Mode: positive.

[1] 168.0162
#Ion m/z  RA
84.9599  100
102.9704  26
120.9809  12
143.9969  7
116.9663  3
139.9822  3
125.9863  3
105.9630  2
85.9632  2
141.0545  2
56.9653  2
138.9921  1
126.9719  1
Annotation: Reads as inorganic or metal-containing ion. Eluted at 41 s.

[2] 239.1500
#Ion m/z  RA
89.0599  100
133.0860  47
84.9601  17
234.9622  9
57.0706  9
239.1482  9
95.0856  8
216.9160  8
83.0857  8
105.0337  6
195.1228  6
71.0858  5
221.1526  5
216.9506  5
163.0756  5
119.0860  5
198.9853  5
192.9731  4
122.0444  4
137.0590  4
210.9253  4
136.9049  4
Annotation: [M+H]+ of C10H22O6, probably pentaethylene glycol, OCCOCCOCCOCCOCCO. Class: Organooxygen compounds. Eluted at 34 s.
Candidates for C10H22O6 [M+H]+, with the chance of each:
pentaethylene glycol, OCCOCCOCCOCCOCCO 75%
none of these 25%
Assigned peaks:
239.1482: C10H23O6+ precursor
195.1228: C8H19O5+ loss of C2H4O
133.0860: C6H13O3+ (piece *CCOCCOCCO)
119.0860: C9H11+
105.0337: C7H5O+
95.0856: C7H11+
89.0599: C4H9O2+ (piece *CCOCCO)
83.0857: C6H11+
71.0858: C5H11+
57.0706: C4H9+

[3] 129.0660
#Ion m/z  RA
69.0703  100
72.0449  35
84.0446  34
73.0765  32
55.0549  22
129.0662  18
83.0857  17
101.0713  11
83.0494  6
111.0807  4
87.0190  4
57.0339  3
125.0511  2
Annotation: Likely formula C5H8N2O2 ([M+H]+, ion C5H9N2O2+). Eluted at 29 s.
Assigned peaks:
129.0662: C5H9N2O2+ precursor
101.0713: C4H9N2O+ loss of CO
84.0446: C4H6NO+ loss of CH3NO
73.0765: C3H9N2+ loss of C2O2
72.0449: C3H6NO+ loss of C2H3NO
55.0549: C4H7+ loss of CH2N2O2

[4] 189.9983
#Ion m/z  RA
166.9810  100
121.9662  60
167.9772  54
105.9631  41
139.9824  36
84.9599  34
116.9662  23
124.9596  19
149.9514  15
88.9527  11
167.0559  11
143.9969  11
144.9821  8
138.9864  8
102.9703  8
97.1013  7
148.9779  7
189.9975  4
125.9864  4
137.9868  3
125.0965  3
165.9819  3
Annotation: Reads as inorganic or metal-containing ion. Eluted at 40 s.

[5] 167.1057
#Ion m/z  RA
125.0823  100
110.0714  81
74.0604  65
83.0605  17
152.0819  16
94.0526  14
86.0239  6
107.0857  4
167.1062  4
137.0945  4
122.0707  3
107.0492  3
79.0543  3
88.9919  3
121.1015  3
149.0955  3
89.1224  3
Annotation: Low-mass fragments fit 152.0819 C7H10N3O+, 125.0823 C5H9N4+, 110.0714 C5H8N3+. Possible markers: 110.0714 (histidine immonium). Eluted at 16 s.

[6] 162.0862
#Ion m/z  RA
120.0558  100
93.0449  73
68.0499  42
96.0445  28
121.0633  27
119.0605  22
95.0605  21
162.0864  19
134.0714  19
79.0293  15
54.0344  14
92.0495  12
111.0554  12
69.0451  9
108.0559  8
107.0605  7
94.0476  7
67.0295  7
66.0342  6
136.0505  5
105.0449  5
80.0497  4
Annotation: Likely formula C8H8N4 ([M+H]+, ion C8H9N4+). What was isolated is the M+1 isotope of that ion. Eluted at 11 s.

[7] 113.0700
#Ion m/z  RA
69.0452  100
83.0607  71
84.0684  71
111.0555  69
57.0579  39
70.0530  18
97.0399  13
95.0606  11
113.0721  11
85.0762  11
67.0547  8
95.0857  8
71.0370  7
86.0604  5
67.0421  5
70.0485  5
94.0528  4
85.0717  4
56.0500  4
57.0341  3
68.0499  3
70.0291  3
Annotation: Precursor loses H2O to 95.0606, CO to 85.0762. Low-mass fragments fit 111.0555 C5H7N2O+, 97.0399 C4H5N2O+, 95.0606 C5H7N2+, 86.0604 C4H8NO+, 85.0762 C4H9N2+, 83.0607 C4H7N2+, 69.0452 C3H5N2+, 67.0547 C5H7+. Eluted at 27 s.

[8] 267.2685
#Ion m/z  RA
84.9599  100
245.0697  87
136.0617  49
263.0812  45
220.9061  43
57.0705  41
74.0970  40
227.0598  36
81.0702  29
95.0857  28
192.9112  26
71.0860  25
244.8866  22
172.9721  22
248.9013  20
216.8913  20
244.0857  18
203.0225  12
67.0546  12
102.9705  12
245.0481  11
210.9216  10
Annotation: Tentative composition C18H35O+. Some main peaks are unassigned, so the spectrum may be mixed. Eluted at 32 s.

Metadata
Acquired on: Q Exactive
Sample: run type: blank; method: C18 positive ESI, Q Exactive
Study: Amerindians UrbanizationGradient
